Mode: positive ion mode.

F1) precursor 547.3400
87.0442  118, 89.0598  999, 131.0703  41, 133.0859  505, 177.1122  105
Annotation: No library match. No confident formula. Small ions: 89.0598 C4H9O2+, 87.0442 C4H7O2+. Often a marker: 89.0598 (polyethylene glycol unit); isomers are possible. RT = 153 s

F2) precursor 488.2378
83.0856  87 C6H11+, 86.0965  51 C5H12N+, 126.0914  116 C7H12NO+, 164.0708  68 C9H10NO2+, 182.0812  62 C9H12NO3+, 327.1333  104 C18H19N2O4+, 345.1447  999 C18H21N2O5+, 362.1600  152 C19H24NO6+, 363.1613  62, 488.2398  169 precursor
Annotation: Best ion formula, uncertain: C25H34N3O7+. RT = 154 s

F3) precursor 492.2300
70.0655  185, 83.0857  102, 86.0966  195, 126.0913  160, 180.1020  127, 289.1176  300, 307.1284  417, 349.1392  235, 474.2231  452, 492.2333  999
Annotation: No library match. Candidate ion formulas, none certain: C22H35N3NaO8+ 0.16. Small ions: 86.0966 C5H12N+, 83.0857 C6H11+, 70.0655 C4H8N+. Often a marker: 86.0966 (leucine or isoleucine immonium), 70.0655 (proline immonium); isomers are possible. RT = 154 s

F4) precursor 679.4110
87.0441  183 C4H7O2+, 89.0597  999 C4H9O2+ (*CCOCCO), 131.0702  41 C6H11O3+, 133.0858  499 C6H13O3+ (*CCOCCOCCO), 177.1121  103 C8H17O4+ (*CCOCCOCCOCCO)
Annotation: Likely HO-PEG15-OH, OCCOCCOCCOCCOCCOCCOCCOCCOCCOCCOCCOCCOCCOCCOCCO (C30H62O16, [M+H]+). Class: Organooxygen compounds. RT = 154 s.
Candidates for C30H62O16 [M+H]+, with the chance of each: HO-PEG15-OH, OCCOCCOCCOCCOCCOCCOCCOCCOCCOCCOCCOCCOCCOCCOCCO (86%) | not listed (14%)

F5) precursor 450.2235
102.0549  150 C4H8NO2+, 126.0914  191 C7H12NO+, 168.1019  396 C9H14NO2+, 180.1019  152 C10H14NO2+, 194.1044  202 C10H14N2O2+•, 303.1694  166 C17H23N2O3+, 307.1281  949 C15H19N2O5+, 321.1805  235 C17H25N2O4+, 325.1390  315 C15H21N2O6+, 450.2222  999 precursor
Annotation: Best ion formula, uncertain: C22H32N3O7+. This scan alone may not settle the call. RT = 157 s

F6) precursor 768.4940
87.0441  168 C4H7O2+, 89.0597  999 C4H9O2+, 131.0703  48 C6H11O3+, 133.0859  574 C6H13O3+, 177.1121  142 C8H17O4+
Annotation: Ion C34H74NO17+, likely [M+NH4]+ of C34H70O17; structure open. Class: Organooxygen compounds. RT = 159 s.
Candidates for C34H70O17 [M+NH4]+, with the chance of each: CCOCCOCCOCCOCCOCCOCCOCCOCCOCCOCCOCCOCCOCCOCCOCCOCCO (in silico) (14%) | not listed (86%)

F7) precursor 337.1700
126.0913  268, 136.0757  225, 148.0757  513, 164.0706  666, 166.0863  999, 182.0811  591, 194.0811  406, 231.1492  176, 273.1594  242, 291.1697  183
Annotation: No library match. No confident formula. RT = 160 s

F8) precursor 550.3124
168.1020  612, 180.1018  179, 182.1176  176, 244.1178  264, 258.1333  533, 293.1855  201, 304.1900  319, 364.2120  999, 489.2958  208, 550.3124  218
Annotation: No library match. No confident formula. RT = 162 s

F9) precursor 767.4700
87.0441  222 C4H7O2+, 89.0598  999 C4H9O2+ (*CCOCCO), 131.0703  59 C6H11O3+, 133.0859  556 C6H13O3+ (*CCOCCOCCO), 166.0863  170, 177.1123  115 C8H17O4+ (*CCOCCOCCOCCO), 447.3464  53
Annotation: Likely HO-PEG17-OH, OCCOCCOCCOCCOCCOCCOCCOCCOCCOCCOCCOCCOCCOCCOCCOCCOCCO (C34H70O18, [M+H]+). Class: Organooxygen compounds. RT = 163 s.
Candidates for C34H70O18 [M+H]+, with the chance of each: HO-PEG17-OH, OCCOCCOCCOCCOCCOCCOCCOCCOCCOCCOCCOCCOCCOCCOCCOCCOCCO (79%) | not listed (21%)

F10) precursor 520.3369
87.0442  95 C4H7O2+, 89.0598  999 C4H9O2+ (*CCOCCO), 126.0914  50, 133.0859  571 C6H13O3+ (*CCOCCOCCO), 177.1122  162 C8H17O4+ (*CCOCCOCCOCCO), 180.1019  103 C10H14NO2+, 216.0982  81, 228.0982  56, 503.3062  44 C22H47O12+ (loss of NH3)
Annotation: Likely undecaethylene glycol, OCCOCCOCCOCCOCCOCCOCCOCCOCCOCCOCCO (C22H46O12, [M+NH4]+). Class: Organooxygen compounds. RT = 163 s.
Candidates for C22H46O12 [M+NH4]+, with the chance of each: undecaethylene glycol, OCCOCCOCCOCCOCCOCCOCCOCCOCCOCCOCCO (82%) | not listed (18%)

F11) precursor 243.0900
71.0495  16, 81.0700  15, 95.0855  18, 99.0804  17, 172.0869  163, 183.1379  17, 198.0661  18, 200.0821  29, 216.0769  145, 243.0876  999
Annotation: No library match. No confident formula. Small ions: 95.0855 C7H11+, 81.0700 C6H9+. RT = 163 s

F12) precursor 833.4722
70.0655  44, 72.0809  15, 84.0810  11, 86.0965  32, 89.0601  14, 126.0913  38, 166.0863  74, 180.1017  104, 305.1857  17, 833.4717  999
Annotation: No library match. No confident formula. Small ions: 89.0601 C4H9O2+, 86.0965 C5H12N+, 84.0810 C5H10N+, 72.0809 C4H10N+, 70.0655 C4H8N+. Often a marker: 86.0965 (leucine or isoleucine immonium), 70.0655 (proline immonium); isomers are possible. RT = 165 s

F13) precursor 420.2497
108.0807  80 C7H10N+, 126.0913  38 C7H12NO+, 150.0914  43 C9H12NO+, 168.1019  234 C9H14NO2+, 194.1046  50 C10H14N2O2+•, 234.1488  51 C14H20NO2+, 259.1433  73 C15H19N2O2+, 277.1542  212 C15H21N2O3+, 295.1645  196 C15H23N2O4+, 420.2493  999 precursor
Annotation: Best ion formula, uncertain: C22H34N3O5+. This scan alone may not settle the call. RT = 165 s

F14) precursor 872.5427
87.0441  236 C4H7O2+, 89.0597  999 C4H9O2+ (*CCOCCO), 131.0702  52 C6H11O3+, 133.0859  533 C6H13O3+ (*CCOCCOCCO), 177.1121  127 C8H17O4+ (*CCOCCOCCOCCO)
Annotation: Likely OCCOCCOCCOCCOCCOCCOCCOCCOCCOCCOCCOCCOCCOCCOCCOCCOCCOCCOCCO (C38H78O20, [M+NH4]+). Class: Organooxygen compounds. RT = 167 s.
Candidates for C38H78O20 [M+NH4]+, with the chance of each: OCCOCCOCCOCCOCCOCCOCCOCCOCCOCCOCCOCCOCCOCCOCCOCCOCCOCCOCCO (73%) | not listed (27%)

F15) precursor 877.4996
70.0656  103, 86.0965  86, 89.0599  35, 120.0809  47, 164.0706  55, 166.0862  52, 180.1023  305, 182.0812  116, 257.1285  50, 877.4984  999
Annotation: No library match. No confident formula. Small ions: 120.0809 C8H10N+, 89.0599 C4H9O2+, 86.0965 C5H12N+, 70.0656 C4H8N+. Often a marker: 120.0809 (phenylalanine immonium), 86.0965 (leucine or isoleucine immonium), 70.0656 (proline immonium); isomers are possible. RT = 168 s

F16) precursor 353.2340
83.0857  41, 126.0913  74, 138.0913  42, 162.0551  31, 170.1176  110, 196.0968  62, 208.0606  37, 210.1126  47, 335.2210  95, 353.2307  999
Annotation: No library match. No confident formula. Small ions: 83.0857 C6H11+. RT = 169 s

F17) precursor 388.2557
70.0655  194, 72.0811  63, 86.0966  109, 89.0598  999 C4H9O2+ (*CCOCCO), 112.0870  45, 126.0914  53, 133.0860  605 C6H13O3+ (*CCOCCOCCO), 177.1123  155 C8H17O4+ (*CCOCCOCCOCCO), 180.1018  60 C10H14NO2+, 371.2278  165 C16H35O9+ (loss of NH3)
Annotation: Likely Octaethylene glycol, OCCOCCOCCOCCOCCOCCOCCOCCO (C16H34O9, [M+NH4]+). Class: Organooxygen compounds. RT = 169 s.
Candidates for C16H34O9 [M+NH4]+, with the chance of each: Octaethylene glycol, OCCOCCOCCOCCOCCOCCOCCOCCO (87%) | not listed (13%)

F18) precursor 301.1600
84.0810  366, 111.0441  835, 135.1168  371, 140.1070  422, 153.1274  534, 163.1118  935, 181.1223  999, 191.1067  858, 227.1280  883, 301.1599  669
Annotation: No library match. No confident formula. Small ions: 135.1168 C10H15+, 84.0810 C5H10N+. Often a marker: 84.0810 (lysine or pipecolate immonium); isomers are possible. RT = 171 s

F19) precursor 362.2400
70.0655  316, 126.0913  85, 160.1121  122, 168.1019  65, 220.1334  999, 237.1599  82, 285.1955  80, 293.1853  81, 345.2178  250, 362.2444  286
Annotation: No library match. No confident formula. Small ions: 160.1121 C11H14N+, 70.0655 C4H8N+. Often a marker: 70.0655 (proline immonium); isomers are possible. RT = 172 s

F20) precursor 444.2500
126.0914  124 C7H12NO+, 152.0707  210 C8H10NO2+, 168.1020  120 C9H14NO2+, 180.0478  164, 198.0583  216, 229.1338  103 C14H17N2O+, 283.1435  112 C17H19N2O2+, 301.1542  999 C17H21N2O3+, 318.1465  93, 444.2500  471 precursor
Annotation: Ion C24H34N3O5+, likely [M+H]+ of C24H33N3O5; structure open. Class: Tetrapyrroles and derivatives. RT = 173 s

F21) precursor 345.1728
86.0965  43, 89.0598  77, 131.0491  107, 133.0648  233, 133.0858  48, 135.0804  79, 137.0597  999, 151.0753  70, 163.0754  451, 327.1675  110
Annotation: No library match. Candidate ion formulas, none certain: C17H29O5S+ 0.12. Small ions: 89.0598 C4H9O2+. RT = 173 s

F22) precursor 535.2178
70.0655  125 C4H8N+, 101.0597  43 C5H9O2+, 120.0808  999 C8H10N+, 179.0815  55 C9H11N2O2+, 314.1492  117 C17H20N3O3+, 342.1449  163 C18H20N3O4+, 388.1505  161 C19H22N3O6+, 535.2178  107 precursor
Annotation: Best ion formula, uncertain: C28H31N4O7+. RT = 173 s

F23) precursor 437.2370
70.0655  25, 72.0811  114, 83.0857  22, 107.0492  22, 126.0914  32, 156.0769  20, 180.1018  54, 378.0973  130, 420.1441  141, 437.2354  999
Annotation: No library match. No confident formula. Small ions: 83.0857 C6H11+, 72.0811 C4H10N+, 70.0655 C4H8N+. Often a marker: 70.0655 (proline immonium); isomers are possible. RT = 175 s

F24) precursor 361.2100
204.0634  238, 221.0924  318 C11H13N2O3+, 284.1642  362 C18H22NO2+ (loss of C2H7NO2), 298.1796  465 C19H24NO2+ (loss of CH5NO2), 300.1952  172 C19H26NO2+ (loss of CH3NO2), 308.1637  208 C20H22NO2+ (loss of 2 H2O + NH3), 326.1747  975 C20H24NO3+ (loss of H2O + NH3), 343.2019  440 C20H27N2O3+ (loss of H2O), 344.1857  961 C20H26NO4+ (loss of NH3), 361.2124  999 precursor
Annotation: Ion C20H29N2O4+, likely [M+H]+ of C20H28N2O4; structure open. RT = 175 s

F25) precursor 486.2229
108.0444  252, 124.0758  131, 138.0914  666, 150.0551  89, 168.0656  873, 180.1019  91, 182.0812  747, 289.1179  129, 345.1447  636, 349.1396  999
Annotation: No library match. Candidate ion formulas, none certain: C23H37NO8P+ 0.09. RT = 180 s

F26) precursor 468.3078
110.0713  519 C5H8N3+, 156.0769  758 C6H10N3O2+, 180.1019  104 C10H14NO2+, 271.1438  42, 285.1590  80, 343.1653  183, 344.1732  999, 345.1769  92, 468.3075  320 precursor
Annotation: Ion C24H42N3O6+, likely [M+H]+ of C24H41N3O6; structure open. Class: Carboxylic acids and derivatives. This scan alone may not settle the call. RT = 182 s

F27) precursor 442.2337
55.0547  83 C4H7+, 83.0857  161 C6H11+, 115.0753  75 C6H11O2+, 126.0914  288 C7H12NO+, 150.0913  71 C9H12NO+, 162.0913  75 C10H12NO+, 180.1019  943 C10H14NO2+, 317.1494  999 C17H21N2O4+, 318.1523  77, 442.2356  182 precursor
Annotation: Best ion formula, uncertain: C24H32N3O5+. RT = 183 s

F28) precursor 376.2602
84.0809  149 C5H10N+, 126.0915  135 C7H12NO+, 159.0805  148 C11H11O+, 168.1021  235 C9H14NO2+, 174.1276  147 C12H16N+, 234.1489  999 C14H20NO2+, 293.1854  98 C16H25N2O3+ (loss of C5H9N), 315.1956  366 C20H27O3+ (loss of CH7N3), 359.2329  344 C21H31N2O3+ (loss of NH3), 376.2575  525 precursor
Annotation: Ion C21H34N3O3+, likely [M+H]+ of C21H33N3O3; structure open. RT = 183 s

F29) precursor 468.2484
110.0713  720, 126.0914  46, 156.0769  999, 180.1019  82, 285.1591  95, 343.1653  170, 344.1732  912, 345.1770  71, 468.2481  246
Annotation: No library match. Candidate ion formulas, none certain: C26H34N3O5+ 0.35. RT = 183 s

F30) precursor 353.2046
126.0913  51 C7H12NO+, 136.0757  104 C8H10NO+, 164.0706  999 C9H10NO2+, 165.0742  43, 182.0812  698 C9H12NO3+
Annotation: Best ion formula, uncertain: C18H29N2O5+. RT = 185 s

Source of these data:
Organism or sample type: Homo sapiens
MS platform: Q Exactive
Study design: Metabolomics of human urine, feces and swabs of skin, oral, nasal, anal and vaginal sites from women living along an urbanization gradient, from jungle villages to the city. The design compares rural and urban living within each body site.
Run details: extract: ethanol-water (9:1); material: feces; method: C18 positive ESI, Q Exactive; clinical group: healthy
Project: Amerindians UrbanizationGradient
